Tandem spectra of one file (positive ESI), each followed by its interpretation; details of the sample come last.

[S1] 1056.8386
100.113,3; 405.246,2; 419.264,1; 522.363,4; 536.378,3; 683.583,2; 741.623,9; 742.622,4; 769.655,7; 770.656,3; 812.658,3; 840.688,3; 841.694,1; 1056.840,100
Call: Low-mass fragments fit 100.113 C6H14N+. Formula: undetermined. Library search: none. RT = 10.2 min

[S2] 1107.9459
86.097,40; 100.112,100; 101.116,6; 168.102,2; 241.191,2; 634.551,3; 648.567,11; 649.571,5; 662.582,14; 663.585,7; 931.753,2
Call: Low-mass fragments fit 100.112 C6H14N+, 86.097 C5H12N+. Formula: undetermined. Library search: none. RT = 10.3 min

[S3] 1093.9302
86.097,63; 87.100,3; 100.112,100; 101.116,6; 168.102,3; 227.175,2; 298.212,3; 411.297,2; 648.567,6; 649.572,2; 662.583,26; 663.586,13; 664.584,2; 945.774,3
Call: Low-mass fragments fit 100.112 C6H14N+, 86.097 C5H12N+. Formula: undetermined. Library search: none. RT = 10.5 min

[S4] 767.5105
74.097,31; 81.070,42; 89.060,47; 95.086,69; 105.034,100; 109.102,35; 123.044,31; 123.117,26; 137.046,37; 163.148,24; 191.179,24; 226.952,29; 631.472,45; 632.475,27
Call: Low-mass fragments fit 163.148 C12H19+, 137.046 C5H5N4O+, 123.117 C9H15+, 123.044 C7H7O2+, 109.102 C8H13+, 95.086 C7H11+, 89.060 C4H9O2+, 81.070 C6H9+, 74.097 C4H12N+. Formula: undetermined. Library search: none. RT = 10.2 min

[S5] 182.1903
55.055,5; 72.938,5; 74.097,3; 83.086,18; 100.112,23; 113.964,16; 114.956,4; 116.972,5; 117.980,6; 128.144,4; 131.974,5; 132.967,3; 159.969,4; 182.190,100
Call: Ion formula C12H24N+; adduct and structure open. RT = 10.5 min

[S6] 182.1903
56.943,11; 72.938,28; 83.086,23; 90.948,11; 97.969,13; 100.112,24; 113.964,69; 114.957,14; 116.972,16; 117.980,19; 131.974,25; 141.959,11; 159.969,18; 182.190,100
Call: Ion formula C12H24N+; adduct and structure open. Some main peaks are unassigned, so the spectrum may be mixed. RT = 10.4 min

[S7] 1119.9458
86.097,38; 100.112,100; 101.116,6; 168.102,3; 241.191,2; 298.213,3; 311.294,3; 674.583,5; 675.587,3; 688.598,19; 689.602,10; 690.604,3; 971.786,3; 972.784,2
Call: Low-mass fragments fit 100.112 C6H14N+, 86.097 C5H12N+. Formula: undetermined. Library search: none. RT = 10.5 min

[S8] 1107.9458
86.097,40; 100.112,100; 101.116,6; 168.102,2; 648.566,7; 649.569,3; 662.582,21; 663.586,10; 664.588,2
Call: Low-mass fragments fit 100.112 C6H14N+, 86.097 C5H12N+. Formula: undetermined. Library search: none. RT = 10.4 min

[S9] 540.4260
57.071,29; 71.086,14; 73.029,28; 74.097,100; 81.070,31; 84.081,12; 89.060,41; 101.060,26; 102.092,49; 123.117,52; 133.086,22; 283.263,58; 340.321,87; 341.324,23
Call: Best ion formula, uncertain: C31H58NO6+. Estimated probability 0.56. RT = 10.0 min.
Annotated peaks: 57.071: C4H9+; 71.086: C5H11+; 73.029: C3H5O2+; 74.097: C4H12N+; 81.070: C6H9+; 84.081: C5H10N+; 101.060: C5H9O2+; 102.092: C5H12NO+; 123.117: C9H15+; 283.263: C18H35O2+

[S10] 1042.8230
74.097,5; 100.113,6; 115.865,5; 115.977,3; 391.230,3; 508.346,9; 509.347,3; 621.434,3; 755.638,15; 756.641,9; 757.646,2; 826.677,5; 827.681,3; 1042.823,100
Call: Low-mass fragments fit 100.113 C6H14N+, 74.097 C4H12N+. Formula: undetermined. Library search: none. RT = 10.5 min

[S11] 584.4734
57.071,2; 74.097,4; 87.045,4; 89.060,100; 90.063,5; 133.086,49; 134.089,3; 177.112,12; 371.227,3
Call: Tentatively CCCCCCCCCCCCCCOCCOCCOCCOCCOCCOCCOCCOCCO or a related isomer (C30H62O9, [M+NH4]+). Class: Organooxygen compounds. Estimated probability 0.59. RT = 10.0 min.
Candidates for C30H62O9 [M+NH4]+, with the chance of each: CCCCCCCCCCCCCCOCCOCCOCCOCCOCCOCCOCCOCCO, p=59%; something else, p=41%
Annotated peaks: 87.045: C4H7O2+; 89.060: C4H9O2+; 133.086: C6H13O3+; 177.112: C8H17O4+

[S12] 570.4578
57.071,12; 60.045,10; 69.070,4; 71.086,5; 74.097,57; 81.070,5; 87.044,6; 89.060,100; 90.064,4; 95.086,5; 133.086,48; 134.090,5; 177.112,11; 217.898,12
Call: Best ion formula, uncertain: C29H64NO9+. Class: Organooxygen compounds. Estimated probability 0.83. RT = 10.1 min.
Annotated peaks: 57.071: C4H9+; 71.086: C5H11+; 81.070: C6H9+; 87.044: C4H7O2+; 89.060: C4H9O2+; 95.086: C7H11+; 133.086: C6H13O3+; 177.112: C8H17O4+

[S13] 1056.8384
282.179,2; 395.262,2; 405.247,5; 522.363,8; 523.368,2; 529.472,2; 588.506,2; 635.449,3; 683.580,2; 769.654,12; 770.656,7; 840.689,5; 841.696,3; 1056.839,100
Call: Formula: undetermined. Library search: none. RT = 10.5 min

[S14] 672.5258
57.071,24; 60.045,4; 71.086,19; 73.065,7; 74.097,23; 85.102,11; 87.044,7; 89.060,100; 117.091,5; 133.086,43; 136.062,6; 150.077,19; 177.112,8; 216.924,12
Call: Best ion formula, uncertain: C34H74NO11+. Class: Organooxygen compounds. Estimated probability 0.78. RT = 10.1 min.
Annotated peaks: 57.071: C4H9+; 71.086: C5H11+; 73.065: C4H9O+; 85.102: C6H13+; 87.044: C4H7O2+; 89.060: C4H9O2+; 117.091: C6H13O2+; 133.086: C6H13O3+; 150.077: C5H12NO4+; 177.112: C8H17O4+

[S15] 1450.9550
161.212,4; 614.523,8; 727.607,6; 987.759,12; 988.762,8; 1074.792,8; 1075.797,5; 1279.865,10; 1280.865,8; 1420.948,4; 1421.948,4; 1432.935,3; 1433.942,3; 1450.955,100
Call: Losses from the precursor: CH2O to 1420.948. Formula: undetermined. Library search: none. RT = 10.2 min

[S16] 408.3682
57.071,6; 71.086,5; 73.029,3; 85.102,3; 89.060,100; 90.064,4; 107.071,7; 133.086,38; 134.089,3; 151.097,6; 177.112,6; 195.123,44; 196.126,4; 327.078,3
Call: Tentatively 2-[2-[2-(2-tetradecoxyethoxy)ethoxy]ethoxy]ethanol, CCCCCCCCCCCCCCOCCOCCOCCOCCO or a related isomer (C22H46O5, [M+NH4]+). Class: Organooxygen compounds. Estimated probability 0.64. RT = 10.1 min.
Candidates for C22H46O5 [M+NH4]+, with the chance of each: 2-[2-[2-(2-tetradecoxyethoxy)ethoxy]ethoxy]ethanol, CCCCCCCCCCCCCCOCCOCCOCCOCCO, p=64%; something else, p=36%
Annotated peaks: 57.071: C4H9+; 71.086: C5H11+; 107.071: C4H11O3+; 151.097: C6H15O4+; 195.123: C8H19O5+

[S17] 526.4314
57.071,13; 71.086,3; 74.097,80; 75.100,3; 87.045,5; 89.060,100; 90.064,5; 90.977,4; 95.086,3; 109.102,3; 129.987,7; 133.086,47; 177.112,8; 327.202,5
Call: Best ion formula, uncertain: C27H60NO8+. Class: Organooxygen compounds. Estimated probability 0.62. RT = 10.3 min.
Annotated peaks: 57.071: C4H9+; 87.045: C4H7O2+; 327.202: C14H31O8+

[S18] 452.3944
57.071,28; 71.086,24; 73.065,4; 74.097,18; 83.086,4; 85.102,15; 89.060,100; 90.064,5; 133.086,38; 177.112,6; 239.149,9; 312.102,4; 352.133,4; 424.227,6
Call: Tentatively CCCCCCCCCCCCCCOCCOCCOCCOCCOCCO or a related isomer (C24H50O6, [M+NH4]+). Class: Organooxygen compounds. Estimated probability 0.53. RT = 10.2 min.
Candidates for C24H50O6 [M+NH4]+, with the chance of each: CCCCCCCCCCCCCCOCCOCCOCCOCCOCCO, p=53%; something else, p=47%
Annotated peaks: 57.071: C4H9+; 71.086: C5H11+; 85.102: C6H13+; 239.149: C10H23O6+

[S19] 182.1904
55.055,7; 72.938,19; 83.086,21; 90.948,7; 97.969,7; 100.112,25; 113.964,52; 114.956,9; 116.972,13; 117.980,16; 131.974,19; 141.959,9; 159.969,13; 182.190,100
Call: Best ion formula, uncertain: C12H24N+. RT = 10.1 min

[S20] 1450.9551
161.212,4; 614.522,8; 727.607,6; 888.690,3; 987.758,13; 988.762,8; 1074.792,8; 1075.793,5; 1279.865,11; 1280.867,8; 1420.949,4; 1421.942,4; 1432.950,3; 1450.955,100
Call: Losses from the precursor: H2O to 1432.950, CH2O to 1420.949. Formula: undetermined. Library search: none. RT = 10.2 min

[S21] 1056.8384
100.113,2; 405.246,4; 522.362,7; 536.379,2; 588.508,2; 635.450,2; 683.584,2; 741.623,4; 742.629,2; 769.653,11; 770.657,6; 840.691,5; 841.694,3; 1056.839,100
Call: Low-mass fragments fit 100.113 C6H14N+. Formula: undetermined. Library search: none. RT = 10.4 min

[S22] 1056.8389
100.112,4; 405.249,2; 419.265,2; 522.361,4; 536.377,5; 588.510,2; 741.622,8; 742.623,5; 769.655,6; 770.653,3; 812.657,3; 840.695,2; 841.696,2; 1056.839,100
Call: Low-mass fragments fit 100.112 C6H14N+. Formula: undetermined. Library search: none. RT = 10.1 min

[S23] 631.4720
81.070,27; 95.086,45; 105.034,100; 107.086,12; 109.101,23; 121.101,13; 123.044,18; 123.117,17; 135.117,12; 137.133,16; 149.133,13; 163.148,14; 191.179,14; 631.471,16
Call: Low-mass fragments fit 149.133 C11H17+, 137.133 C10H17+, 135.117 C10H15+, 123.117 C9H15+, 123.044 C7H7O2+, 121.101 C9H13+, 109.101 C8H13+, 107.086 C8H11+, 95.086 C7H11+, 81.070 C6H9+. Formula: undetermined. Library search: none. RT = 10.4 min

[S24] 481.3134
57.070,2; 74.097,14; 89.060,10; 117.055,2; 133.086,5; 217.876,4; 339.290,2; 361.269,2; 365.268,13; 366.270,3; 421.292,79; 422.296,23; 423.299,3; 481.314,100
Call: Ion formula C25H46NaO7+; adduct and structure open. RT = 10.2 min

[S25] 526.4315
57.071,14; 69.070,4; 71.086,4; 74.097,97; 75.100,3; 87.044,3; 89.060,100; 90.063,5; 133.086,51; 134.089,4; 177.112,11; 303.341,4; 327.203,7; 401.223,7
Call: Best ion formula, uncertain: C27H60NO8+. Class: Organooxygen compounds. Estimated probability 0.62. RT = 10.5 min.
Annotated peaks: 57.071: C4H9+; 327.203: C14H31O8+

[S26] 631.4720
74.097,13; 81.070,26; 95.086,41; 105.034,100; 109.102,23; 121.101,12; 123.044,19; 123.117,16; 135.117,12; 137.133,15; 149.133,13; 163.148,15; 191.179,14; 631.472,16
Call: Low-mass fragments fit 149.133 C11H17+, 137.133 C10H17+, 135.117 C10H15+, 123.117 C9H15+, 123.044 C7H7O2+, 121.101 C9H13+, 109.102 C8H13+, 95.086 C7H11+, 81.070 C6H9+, 74.097 C4H12N+. Formula: undetermined. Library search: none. RT = 10.2 min

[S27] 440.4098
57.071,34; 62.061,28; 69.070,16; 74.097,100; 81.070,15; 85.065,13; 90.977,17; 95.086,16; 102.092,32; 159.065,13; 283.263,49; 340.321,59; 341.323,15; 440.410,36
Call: Best ion formula, uncertain: C27H54NO3+. Estimated probability 0.81. RT = 10.1 min.
Annotated peaks: 57.071: C4H9+; 62.061: C2H8NO+; 69.070: C5H9+; 74.097: C4H12N+; 81.070: C6H9+; 85.065: C5H9O+; 95.086: C7H11+; 102.092: C5H12NO+; 340.321: C21H42NO2+; 440.410: C27H54NO3+ (precursor)

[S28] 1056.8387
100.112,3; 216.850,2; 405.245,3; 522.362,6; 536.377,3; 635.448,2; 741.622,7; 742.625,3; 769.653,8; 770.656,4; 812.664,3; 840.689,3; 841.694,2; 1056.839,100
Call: Low-mass fragments fit 100.112 C6H14N+. Formula: undetermined. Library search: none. RT = 10.3 min

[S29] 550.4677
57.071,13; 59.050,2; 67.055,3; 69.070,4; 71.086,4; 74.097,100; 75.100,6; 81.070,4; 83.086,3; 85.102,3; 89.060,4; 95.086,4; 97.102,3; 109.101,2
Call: Best ion formula, uncertain: C30H64NO7+. Estimated probability 0.84. RT = 10.4 min.
Annotated peaks: 57.071: C4H9+; 69.070: C5H9+; 71.086: C5H11+; 81.070: C6H9+; 95.086: C7H11+

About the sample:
Source given for the study: environmental samples
Mass spectrometer: Q Exactive HF
Preparation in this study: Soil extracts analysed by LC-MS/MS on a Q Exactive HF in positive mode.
Material: forest soil
Method: positive mode LC-MS/MS, Q Exactive HF
Setting: forest
Data set: Tuebingen Forest Soil Meta-Metabolome
